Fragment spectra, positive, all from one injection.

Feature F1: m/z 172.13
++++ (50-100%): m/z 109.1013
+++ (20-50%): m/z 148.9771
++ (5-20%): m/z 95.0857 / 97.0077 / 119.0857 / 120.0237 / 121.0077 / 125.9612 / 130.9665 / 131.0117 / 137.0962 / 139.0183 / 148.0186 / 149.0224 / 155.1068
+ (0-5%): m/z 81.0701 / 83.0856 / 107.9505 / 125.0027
No confident formula. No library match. Retention time: 347 s.

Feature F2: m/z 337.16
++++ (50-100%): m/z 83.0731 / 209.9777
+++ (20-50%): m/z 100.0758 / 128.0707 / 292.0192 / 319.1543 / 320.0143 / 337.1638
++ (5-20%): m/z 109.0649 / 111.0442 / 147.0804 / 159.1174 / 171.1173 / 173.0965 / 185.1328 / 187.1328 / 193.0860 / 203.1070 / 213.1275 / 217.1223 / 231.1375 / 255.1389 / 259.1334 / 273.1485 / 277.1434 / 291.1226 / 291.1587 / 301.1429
Reads as metal adduct ion. Retention time: 336 s.

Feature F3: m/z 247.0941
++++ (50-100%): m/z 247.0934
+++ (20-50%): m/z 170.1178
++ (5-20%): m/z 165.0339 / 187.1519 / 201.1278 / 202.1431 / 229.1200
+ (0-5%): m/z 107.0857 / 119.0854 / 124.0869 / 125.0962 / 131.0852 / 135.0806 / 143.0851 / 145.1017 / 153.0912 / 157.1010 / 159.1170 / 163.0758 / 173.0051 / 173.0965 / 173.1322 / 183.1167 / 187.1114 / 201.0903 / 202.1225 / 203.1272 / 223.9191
Low-mass fragments fit 170.1178 C9H16NO2+, 145.1017 C11H13+, 135.0806 C9H11O+, 131.0852 C10H11+, 125.0962 C8H13O+, 124.0869 C6H10N3+, 119.0854 C9H11+, 107.0857 C8H11+. No confident formula. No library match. Retention time: 332 s.

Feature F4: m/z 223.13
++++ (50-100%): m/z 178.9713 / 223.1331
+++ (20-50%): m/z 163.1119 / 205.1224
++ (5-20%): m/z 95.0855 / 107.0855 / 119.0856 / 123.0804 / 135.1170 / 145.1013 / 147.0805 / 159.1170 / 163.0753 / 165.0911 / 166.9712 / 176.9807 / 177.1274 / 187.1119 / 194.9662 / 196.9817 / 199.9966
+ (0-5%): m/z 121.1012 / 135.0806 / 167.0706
Low-mass fragments fit 95.0855 C7H11+. No confident formula. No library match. Retention time: 335 s.

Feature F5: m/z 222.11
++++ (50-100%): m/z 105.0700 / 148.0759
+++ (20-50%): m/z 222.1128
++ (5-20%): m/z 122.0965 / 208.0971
Low-mass fragments fit 122.0965 C8H12N+. No confident formula. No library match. Retention time: 353 s.

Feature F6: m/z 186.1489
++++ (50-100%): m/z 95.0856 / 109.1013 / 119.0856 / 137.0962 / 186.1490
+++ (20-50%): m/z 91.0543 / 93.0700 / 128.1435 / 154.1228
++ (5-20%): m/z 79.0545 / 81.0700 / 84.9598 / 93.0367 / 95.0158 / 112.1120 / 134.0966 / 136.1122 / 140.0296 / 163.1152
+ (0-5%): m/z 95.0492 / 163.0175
Low-mass fragments fit 154.1228 C9H16NO+, 128.1435 C8H18N+, 112.1120 C7H14N+, 109.1013 C8H13+, 95.0856 C7H11+, 81.0700 C6H9+. No confident formula. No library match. Retention time: 347 s.

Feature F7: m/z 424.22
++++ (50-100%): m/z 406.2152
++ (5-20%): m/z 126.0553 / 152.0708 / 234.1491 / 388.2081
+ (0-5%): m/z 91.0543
Low-mass fragments fit 152.0708 C8H10NO2+, 126.0553 C6H8NO2+. No confident formula. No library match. Retention time: 342 s.

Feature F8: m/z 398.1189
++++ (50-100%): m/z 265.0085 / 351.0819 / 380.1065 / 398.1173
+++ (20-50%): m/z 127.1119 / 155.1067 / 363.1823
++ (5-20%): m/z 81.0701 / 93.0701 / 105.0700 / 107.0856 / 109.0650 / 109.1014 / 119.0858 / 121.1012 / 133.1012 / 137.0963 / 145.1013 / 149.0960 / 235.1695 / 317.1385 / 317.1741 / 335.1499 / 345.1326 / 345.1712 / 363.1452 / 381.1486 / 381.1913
Low-mass fragments fit 155.1067 C9H15O2+, 145.1013 C11H13+, 137.0963 C9H13O+, 133.1012 C10H13+, 127.1119 C8H15O+, 121.1012 C9H13+, 119.0858 C9H11+, 109.1014 C8H13+, 109.0650 C7H9O+, 107.0856 C8H11+, 105.0700 C8H9+, 93.0701 C7H9+, 81.0701 C6H9+. No confident formula. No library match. Retention time: 337 s.

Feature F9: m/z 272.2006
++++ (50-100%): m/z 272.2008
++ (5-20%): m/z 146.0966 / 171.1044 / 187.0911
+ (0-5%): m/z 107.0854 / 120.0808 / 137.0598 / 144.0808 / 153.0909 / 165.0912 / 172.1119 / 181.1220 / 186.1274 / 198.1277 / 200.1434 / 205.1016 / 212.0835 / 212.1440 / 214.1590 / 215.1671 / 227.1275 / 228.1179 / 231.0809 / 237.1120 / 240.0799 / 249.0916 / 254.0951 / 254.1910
Low-mass fragments fit 172.1119 C12H14N+, 146.0966 C10H12N+, 144.0808 C10H10N+, 120.0808 C8H10N+, 107.0854 C8H11+. No confident formula. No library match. Retention time: 340 s.

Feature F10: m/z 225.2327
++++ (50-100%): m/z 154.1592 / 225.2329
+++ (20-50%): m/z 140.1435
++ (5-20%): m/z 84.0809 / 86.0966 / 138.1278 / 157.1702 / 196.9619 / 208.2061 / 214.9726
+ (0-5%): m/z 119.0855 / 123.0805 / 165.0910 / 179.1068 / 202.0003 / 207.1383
Low-mass fragments fit 157.1702 C9H21N2+, 154.1592 C10H20N+, 140.1435 C9H18N+, 138.1278 C9H16N+, 86.0966 C5H12N+, 84.0809 C5H10N+. Commonly read as 84.0809 (lysine or pipecolate immonium), though other structures fit. No confident formula. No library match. Retention time: 338 s.

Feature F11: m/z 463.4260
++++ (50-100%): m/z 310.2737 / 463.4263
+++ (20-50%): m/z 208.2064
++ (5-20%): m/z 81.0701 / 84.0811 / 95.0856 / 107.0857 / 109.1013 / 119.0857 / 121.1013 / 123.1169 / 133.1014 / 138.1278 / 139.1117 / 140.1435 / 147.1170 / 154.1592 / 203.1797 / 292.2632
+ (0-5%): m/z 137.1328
Low-mass fragments fit 154.1592 C10H20N+, 147.1170 C11H15+, 140.1435 C9H18N+, 139.1117 C9H15O+, 138.1278 C9H16N+, 133.1014 C10H13+, 123.1169 C9H15+, 121.1013 C9H13+, 119.0857 C9H11+, 109.1013 C8H13+, 107.0857 C8H11+, 95.0856 C7H11+, 84.0811 C5H10N+, 81.0701 C6H9+. No confident formula. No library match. Retention time: 340 s.

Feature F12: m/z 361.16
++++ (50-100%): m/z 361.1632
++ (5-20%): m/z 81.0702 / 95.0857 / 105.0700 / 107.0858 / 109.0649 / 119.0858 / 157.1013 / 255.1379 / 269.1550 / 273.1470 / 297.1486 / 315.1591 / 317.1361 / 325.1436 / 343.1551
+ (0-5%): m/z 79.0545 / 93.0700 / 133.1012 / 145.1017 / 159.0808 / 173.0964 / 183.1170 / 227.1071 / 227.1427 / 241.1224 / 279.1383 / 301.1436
Low-mass fragments fit 157.1013 C12H13+, 145.1017 C11H13+, 133.1012 C10H13+, 119.0858 C9H11+, 109.0649 C7H9O+, 107.0858 C8H11+, 105.0700 C8H9+, 95.0857 C7H11+, 93.0700 C7H9+, 81.0702 C6H9+, 79.0545 C6H7+. No confident formula. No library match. Retention time: 346 s.

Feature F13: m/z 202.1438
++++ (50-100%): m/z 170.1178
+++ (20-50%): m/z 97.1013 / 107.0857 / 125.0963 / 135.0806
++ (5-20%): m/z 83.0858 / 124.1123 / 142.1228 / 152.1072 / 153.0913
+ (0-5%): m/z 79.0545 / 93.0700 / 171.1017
Low-mass fragments fit 170.1178 C9H16NO2+, 142.1228 C8H16NO+, 125.0963 C8H13O+, 124.1123 C8H14N+, 97.1013 C7H13+, 83.0858 C6H11+. No confident formula. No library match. Retention time: 334 s.

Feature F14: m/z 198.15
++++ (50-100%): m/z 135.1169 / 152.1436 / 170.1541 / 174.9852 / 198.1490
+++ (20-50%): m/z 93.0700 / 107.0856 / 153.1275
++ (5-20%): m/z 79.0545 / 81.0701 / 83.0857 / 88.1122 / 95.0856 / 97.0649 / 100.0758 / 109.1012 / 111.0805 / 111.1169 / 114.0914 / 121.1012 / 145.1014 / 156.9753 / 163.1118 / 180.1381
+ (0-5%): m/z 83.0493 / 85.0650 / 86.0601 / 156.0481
Low-mass fragments fit 170.1541 C10H20NO+, 153.1275 C10H17O+, 152.1436 C10H18N+, 135.1169 C10H15+, 121.1012 C9H13+, 114.0914 C6H12NO+, 111.1169 C8H15+, 111.0805 C7H11O+, 109.1012 C8H13+, 107.0856 C8H11+, 100.0758 C5H10NO+, 97.0649 C6H9O+, 95.0856 C7H11+, 93.0700 C7H9+, 88.1122 C5H14N+, 85.0650 C5H9O+, 83.0857 C6H11+, 81.0701 C6H9+, 79.0545 C6H7+. No confident formula. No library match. Retention time: 347 s.

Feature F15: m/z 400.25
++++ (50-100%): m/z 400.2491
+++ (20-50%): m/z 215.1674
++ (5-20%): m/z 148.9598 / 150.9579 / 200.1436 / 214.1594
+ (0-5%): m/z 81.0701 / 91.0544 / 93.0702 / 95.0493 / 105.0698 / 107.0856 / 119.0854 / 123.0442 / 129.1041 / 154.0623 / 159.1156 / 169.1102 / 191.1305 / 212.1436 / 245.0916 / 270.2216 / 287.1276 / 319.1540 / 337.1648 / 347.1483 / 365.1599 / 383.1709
Low-mass fragments fit 123.0442 C7H7O2+, 119.0854 C9H11+, 107.0856 C8H11+, 105.0698 C8H9+, 95.0493 C6H7O+, 93.0702 C7H9+, 91.0544 C7H7+, 81.0701 C6H9+. No confident formula. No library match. Retention time: 342 s.

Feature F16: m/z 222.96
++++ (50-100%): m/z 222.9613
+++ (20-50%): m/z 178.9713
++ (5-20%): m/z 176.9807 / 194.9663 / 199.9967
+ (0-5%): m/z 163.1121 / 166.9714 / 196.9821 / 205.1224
Reads as inorganic or metal-containing ion. This scan alone may not settle the call. Retention time: 350 s.

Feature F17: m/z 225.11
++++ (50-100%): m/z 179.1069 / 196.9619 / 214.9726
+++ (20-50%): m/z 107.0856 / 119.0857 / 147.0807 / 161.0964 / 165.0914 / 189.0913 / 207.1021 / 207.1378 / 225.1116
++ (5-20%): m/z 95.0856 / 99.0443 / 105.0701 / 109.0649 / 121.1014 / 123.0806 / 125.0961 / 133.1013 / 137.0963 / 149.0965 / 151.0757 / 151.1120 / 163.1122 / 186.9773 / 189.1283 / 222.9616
Low-mass fragments fit 125.0961 C8H13O+, 99.0443 C5H7O2+, 95.0856 C7H11+. No confident formula. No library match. Retention time: 333 s.

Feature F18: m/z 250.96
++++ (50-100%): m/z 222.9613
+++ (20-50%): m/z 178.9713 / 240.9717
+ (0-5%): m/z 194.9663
Reads as inorganic or metal-containing ion. Retention time: 346 s.

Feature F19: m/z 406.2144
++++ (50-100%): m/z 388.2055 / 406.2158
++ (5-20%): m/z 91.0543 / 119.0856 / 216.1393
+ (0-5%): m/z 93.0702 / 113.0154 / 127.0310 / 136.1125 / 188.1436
Low-mass fragments fit 136.1125 C9H14N+, 119.0856 C9H11+, 93.0702 C7H9+, 91.0543 C7H7+. No confident formula. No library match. Retention time: 331 s.

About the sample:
Organism listed for the study: Pseudonitzschia
Acquired on: Q-Exactive
Preparation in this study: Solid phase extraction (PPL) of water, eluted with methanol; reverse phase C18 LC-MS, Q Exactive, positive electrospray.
Extract: unfiltered
Setting: coastal seawater site
Material: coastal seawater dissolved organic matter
Project: Pseudonitzschia Metabolomes
Keywords: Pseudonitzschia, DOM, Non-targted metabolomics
